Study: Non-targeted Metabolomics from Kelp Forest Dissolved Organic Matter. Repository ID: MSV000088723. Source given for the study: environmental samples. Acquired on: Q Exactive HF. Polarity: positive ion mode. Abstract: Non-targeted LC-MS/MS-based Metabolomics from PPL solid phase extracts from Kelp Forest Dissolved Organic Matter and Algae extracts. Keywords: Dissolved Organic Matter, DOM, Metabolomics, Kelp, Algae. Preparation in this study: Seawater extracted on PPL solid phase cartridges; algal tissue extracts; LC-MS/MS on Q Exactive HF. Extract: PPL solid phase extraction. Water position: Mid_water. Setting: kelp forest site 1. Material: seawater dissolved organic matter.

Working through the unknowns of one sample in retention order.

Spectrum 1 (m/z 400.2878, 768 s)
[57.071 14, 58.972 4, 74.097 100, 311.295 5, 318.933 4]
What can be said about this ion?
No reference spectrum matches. Tentative formulas, best first: C22H42NO3S+ 0.69. If right, neutral C22H41NO3S, [M+H]+. Under C22H42NO3S+: peaks explained: 311.295 C20H39O2+, 74.097 C4H12N+, 57.071 C4H9+.

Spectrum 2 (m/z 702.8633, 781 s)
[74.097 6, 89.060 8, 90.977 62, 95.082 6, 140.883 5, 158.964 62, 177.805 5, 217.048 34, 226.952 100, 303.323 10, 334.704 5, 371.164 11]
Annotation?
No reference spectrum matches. Formula: undetermined. Small ions: 89.060 C4H9O2+, 74.097 C4H12N+.

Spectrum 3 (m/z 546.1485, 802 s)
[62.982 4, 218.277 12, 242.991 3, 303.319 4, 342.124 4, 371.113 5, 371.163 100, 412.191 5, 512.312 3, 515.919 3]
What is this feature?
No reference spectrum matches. Tentative formulas, best first: C26H25N3NaO9+ 0.28.

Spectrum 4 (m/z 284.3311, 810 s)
[57.071 4 <C4H9+>, 60.082 13 <C3H10N+>, 71.086 4 <C5H11+>, 216.914 16, 284.331 100 <C19H42N+ (precursor)>]
Annotation?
Composition C19H42N+; not identified further. Likely class: Organonitrogen compounds. Confidence 1.00.

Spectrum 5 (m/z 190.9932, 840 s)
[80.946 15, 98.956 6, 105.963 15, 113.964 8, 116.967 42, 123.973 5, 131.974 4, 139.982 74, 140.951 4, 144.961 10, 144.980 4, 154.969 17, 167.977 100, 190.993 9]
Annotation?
Reads as inorganic or metal-containing ion. Confidence 0.80.
